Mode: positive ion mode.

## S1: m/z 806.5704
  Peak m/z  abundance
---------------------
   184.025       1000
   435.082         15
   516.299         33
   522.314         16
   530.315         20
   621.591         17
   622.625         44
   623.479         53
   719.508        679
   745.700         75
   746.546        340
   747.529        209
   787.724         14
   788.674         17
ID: Best ion formula, uncertain: C46H81NO8P+. A better scan would help confirm this. Retention 1069 s.

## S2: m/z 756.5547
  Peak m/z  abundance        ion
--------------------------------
   184.039       1000 C11H6NO2+
   570.599         14
   571.619         97  C41H79+
   573.622         10
   577.623         24
   578.586        252 C38H76NO2+
   600.610         17
   696.578         13
   697.559        139
ID: Likely the lipid PC 34:3 (C42H78NO8P, [M+H]+). Confidence 0.82. Retention 1070 s.

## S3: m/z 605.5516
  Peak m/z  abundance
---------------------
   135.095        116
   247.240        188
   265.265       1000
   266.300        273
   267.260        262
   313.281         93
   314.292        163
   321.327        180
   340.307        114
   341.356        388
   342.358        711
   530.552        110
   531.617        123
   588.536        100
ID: Ion formula C39H73O4+; adduct and structure open. A better scan would help confirm this. Some main peaks are unassigned, so the spectrum may be mixed. Retention 1071 s.

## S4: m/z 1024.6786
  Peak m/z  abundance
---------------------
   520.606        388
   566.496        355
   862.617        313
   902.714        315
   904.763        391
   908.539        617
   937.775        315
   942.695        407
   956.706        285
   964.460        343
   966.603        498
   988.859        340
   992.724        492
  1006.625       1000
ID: Best ion formula, uncertain: C52H98NO18+. A better scan would help confirm this. Some main peaks are unassigned, so the spectrum may be mixed. Retention 1073 s.

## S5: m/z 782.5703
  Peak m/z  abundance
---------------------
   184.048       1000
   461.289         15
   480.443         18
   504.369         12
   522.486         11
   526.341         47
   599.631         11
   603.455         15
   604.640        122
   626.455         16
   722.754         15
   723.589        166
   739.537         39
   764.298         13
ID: Best ion formula, uncertain: C44H81NO8P+. Retention 1081 s.

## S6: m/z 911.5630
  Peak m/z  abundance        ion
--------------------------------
   265.019         15
   282.985        679
   443.365         11
   627.363         21
   629.582        310
   651.600       1000
   669.584         65 C44H77O4+
ID: Ion C47H85NaO13P+, likely [M+Na]+ of C47H85O13P; structure open. A better scan would help confirm this. Confidence 0.75. Retention 1083 s.

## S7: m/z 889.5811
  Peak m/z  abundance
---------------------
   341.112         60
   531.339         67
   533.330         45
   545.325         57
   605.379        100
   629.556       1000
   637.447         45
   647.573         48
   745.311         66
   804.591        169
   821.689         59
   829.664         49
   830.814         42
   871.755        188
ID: Best ion formula, uncertain: C47H86O13P+. Retention 1083 s.

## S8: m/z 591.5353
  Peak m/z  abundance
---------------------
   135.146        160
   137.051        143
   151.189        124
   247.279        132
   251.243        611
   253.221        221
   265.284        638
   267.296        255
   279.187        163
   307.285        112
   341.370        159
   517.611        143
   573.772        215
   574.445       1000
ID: Best ion formula, uncertain: C38H71O4+. Some main peaks are unassigned, so the spectrum may be mixed. Retention 1086 s.

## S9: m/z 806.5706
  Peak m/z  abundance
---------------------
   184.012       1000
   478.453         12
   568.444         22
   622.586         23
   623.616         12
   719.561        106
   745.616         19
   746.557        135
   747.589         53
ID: Best ion formula, uncertain: C46H81NO8P+. A better scan would help confirm this. Retention 1090 s.

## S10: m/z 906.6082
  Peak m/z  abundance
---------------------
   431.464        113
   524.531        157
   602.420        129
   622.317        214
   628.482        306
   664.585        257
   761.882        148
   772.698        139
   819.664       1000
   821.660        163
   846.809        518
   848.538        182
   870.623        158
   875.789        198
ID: Best ion formula, uncertain: C47H89NO13P+. Some main peaks are unassigned, so the spectrum may be mixed. Retention 1092 s.

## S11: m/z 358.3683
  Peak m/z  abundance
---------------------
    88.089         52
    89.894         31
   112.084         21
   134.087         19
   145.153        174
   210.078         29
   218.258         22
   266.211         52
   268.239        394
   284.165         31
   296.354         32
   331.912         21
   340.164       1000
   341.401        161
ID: Best ion formula, uncertain: C22H48NO2+. Retention 1095 s.

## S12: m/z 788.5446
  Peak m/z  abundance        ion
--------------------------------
   603.513       1000 C35H72O5P+
   604.118         35
   646.548         32
   647.529        110
   728.520        126
   729.596         63
   730.545         47
   744.472         35
   745.517         63
ID: Best ion formula, uncertain: C42H79NO10P+. Confidence 0.73. Retention 1096 s.

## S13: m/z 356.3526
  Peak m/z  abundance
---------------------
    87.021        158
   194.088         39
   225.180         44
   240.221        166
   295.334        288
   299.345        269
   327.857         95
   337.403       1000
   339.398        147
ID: Ion formula C22H46NO2+; adduct and structure open. Some main peaks are unassigned, so the spectrum may be mixed. Retention 1097 s.

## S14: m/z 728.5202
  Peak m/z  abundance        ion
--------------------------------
    95.086         17
   146.982       1000 C2H5NaO4P+
   211.206         22
   239.237         18
   413.207         25
   441.239         30
   523.473        418 C33H63O4+
   542.490         14
   543.495         45
   544.498        116
   545.453        478 C33H62NaO4+
   668.490         66
   669.445        204
   728.520         89 C38H76NNaO8P+ precursor
ID: Ion C38H76NNaO8P+, likely [M+Na]+ of C38H76NO8P; structure open. Class: Glycerophospholipids. Confidence 0.90. Retention 1107 s.

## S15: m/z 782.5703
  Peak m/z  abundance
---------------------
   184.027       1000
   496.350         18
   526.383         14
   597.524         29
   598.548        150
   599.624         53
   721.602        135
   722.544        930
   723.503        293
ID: Best ion formula, uncertain: C44H81NO8P+. A better scan would help confirm this. Retention 1128 s.

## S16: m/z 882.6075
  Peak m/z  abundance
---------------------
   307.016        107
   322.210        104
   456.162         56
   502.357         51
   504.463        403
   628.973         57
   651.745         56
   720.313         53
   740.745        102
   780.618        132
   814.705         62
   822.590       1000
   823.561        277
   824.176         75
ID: Best ion formula, uncertain: C45H89NO13P+. This ion alone may not settle the call. Retention 1134 s.

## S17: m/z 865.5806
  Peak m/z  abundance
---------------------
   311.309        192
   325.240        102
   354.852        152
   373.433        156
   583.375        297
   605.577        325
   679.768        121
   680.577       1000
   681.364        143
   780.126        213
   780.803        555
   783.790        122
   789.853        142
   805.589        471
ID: Best ion formula, uncertain: C45H86O13P+. This ion alone may not settle the call. Retention 1138 s.

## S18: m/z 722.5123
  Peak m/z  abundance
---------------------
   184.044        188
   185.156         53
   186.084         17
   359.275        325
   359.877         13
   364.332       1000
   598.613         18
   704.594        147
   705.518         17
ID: Best ion formula, uncertain: C41H73NO7P+. A better scan would help confirm this. Retention 1140 s.

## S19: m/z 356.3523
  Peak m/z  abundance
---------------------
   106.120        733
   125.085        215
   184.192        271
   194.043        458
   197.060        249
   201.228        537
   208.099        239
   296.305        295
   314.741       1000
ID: Best ion formula, uncertain: C22H46NO2+. Some main peaks are unassigned, so the spectrum may be mixed. Retention 1141 s.

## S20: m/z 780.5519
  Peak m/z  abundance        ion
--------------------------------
    95.086         21
   109.101         13
   146.960         14
   146.982       1000 C2H5NaO4P+
   184.073         16
   239.237         15
   439.223         13
   441.237         13
   465.238         30
   467.255         13
   575.504        414 C37H67O4+
   597.486        654
   721.479        163 C39H71NaO8P+ (loss of C3H9N)
   780.552         50 C42H80NNaO8P+ precursor
ID: Ion C42H80NNaO8P+, likely [M+Na]+ of C42H80NO8P; structure open. Class: Glycerophospholipids. Confidence 0.83. Retention 1147 s.

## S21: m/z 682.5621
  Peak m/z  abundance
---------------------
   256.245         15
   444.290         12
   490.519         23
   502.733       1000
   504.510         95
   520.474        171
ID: Reads as inorganic or metal-containing ion. A better scan would help confirm this. Confidence 0.78. Retention 1151 s.

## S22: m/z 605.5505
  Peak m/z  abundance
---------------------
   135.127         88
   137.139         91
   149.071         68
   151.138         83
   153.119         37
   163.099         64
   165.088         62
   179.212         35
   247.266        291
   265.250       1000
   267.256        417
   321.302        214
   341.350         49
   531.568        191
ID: Best ion formula, uncertain: C39H73O4+. Some main peaks are unassigned, so the spectrum may be mixed. Retention 1153 s.

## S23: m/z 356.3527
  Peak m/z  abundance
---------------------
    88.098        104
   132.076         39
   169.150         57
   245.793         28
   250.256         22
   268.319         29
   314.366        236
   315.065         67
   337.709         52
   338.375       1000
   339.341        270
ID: Ion formula C22H46NO2+; adduct and structure open. Some main peaks are unassigned, so the spectrum may be mixed. Retention 1164 s.

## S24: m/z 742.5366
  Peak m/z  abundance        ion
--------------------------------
    95.086         14
   146.962         13
   146.982       1000 C2H5NaO4P+
   184.074        167
   225.222         19
   239.237         18
   427.222         25
   441.238         25
   537.488        455 C34H65O4+
   559.470        520 C34H64NaO4+
   683.463        225 C36H69NaO8P+ (loss of C3H9N)
   742.536         94 C39H78NNaO8P+ precursor
ID: Best ion formula, uncertain: C39H78NNaO8P+. Confidence 0.52. Retention 1165 s.

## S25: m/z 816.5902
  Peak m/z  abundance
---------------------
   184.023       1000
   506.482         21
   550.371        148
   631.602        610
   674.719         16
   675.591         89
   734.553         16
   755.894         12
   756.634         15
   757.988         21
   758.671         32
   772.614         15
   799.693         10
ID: Best ion formula, uncertain: C48H83NO7P+. A better scan would help confirm this. Retention 1166 s.

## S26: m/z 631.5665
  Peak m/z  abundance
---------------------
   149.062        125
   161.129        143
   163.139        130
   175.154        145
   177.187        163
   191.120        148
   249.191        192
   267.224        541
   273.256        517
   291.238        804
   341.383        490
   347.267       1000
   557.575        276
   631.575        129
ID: Best ion formula, uncertain: C41H75O4+. A better scan would help confirm this. Some main peaks are unassigned, so the spectrum may be mixed. Retention 1168 s.

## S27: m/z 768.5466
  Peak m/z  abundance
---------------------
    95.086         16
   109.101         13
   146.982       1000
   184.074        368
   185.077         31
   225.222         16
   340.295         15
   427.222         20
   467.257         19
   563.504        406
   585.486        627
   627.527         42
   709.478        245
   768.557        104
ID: Best ion formula, uncertain: C43H77NO8P+. What was isolated is the M+2 isotope of that ion. Retention 1169 s.

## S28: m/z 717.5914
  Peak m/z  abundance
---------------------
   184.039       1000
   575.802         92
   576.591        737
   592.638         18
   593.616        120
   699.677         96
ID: Best ion formula, uncertain: C40H82N2O6P+. Retention 1172 s.

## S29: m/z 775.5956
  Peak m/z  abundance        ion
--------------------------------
    95.086         14
   146.982       1000
   184.073         12
   225.222         22
   272.297         21
   427.223         17
   474.298         44 C24H45NO6P+
   570.548        422 C35H72NO4+
   591.523         15
   592.530        606 C37H70NO4+
   716.522        210 C39H75NO8P+ (loss of C3H9N)
   775.596         82 C42H84N2O8P+ precursor
ID: Best ion formula, uncertain: C42H84N2O8P+. A better scan would help confirm this. Confidence 0.81. Retention 1173 s.

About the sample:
Source: Homo sapiens
Mass spectrometer: LTQ Orbitrap Velos
Sample metadata: time: 48 h; strain: HEK293T; material: cells; treatment: viral protein E plasmid
Project: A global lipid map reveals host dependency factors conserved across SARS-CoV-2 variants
